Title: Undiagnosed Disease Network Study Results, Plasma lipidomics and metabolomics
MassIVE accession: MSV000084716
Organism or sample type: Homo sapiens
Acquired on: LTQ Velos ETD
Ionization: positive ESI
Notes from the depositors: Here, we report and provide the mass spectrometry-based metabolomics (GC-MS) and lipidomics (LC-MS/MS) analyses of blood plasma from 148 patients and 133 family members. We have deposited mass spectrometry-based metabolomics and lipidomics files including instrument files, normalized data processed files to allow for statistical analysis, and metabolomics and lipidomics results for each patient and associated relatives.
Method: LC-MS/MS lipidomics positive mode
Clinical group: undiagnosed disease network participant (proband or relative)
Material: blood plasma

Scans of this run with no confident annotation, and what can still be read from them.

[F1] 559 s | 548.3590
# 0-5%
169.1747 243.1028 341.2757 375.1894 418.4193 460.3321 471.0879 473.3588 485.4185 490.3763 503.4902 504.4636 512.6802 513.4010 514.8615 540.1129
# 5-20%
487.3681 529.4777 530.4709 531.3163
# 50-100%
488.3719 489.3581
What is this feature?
Ion formula probably C26H54NNaO7P+. The selected precursor is its M+2 isotope peak.

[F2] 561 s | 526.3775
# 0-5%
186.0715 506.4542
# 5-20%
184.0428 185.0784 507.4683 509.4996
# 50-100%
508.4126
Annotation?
Ion formula probably C26H55NO7P+. The selected precursor is its M+2 isotope peak.

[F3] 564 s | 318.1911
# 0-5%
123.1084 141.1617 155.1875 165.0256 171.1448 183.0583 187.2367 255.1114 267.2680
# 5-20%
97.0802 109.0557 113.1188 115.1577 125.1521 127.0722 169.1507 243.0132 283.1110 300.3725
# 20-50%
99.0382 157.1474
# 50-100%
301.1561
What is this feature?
Ion formula C15H28NO6+; adduct and structure open. This scan alone may not settle the call. Much of the strong signal is not assigned to this ion.
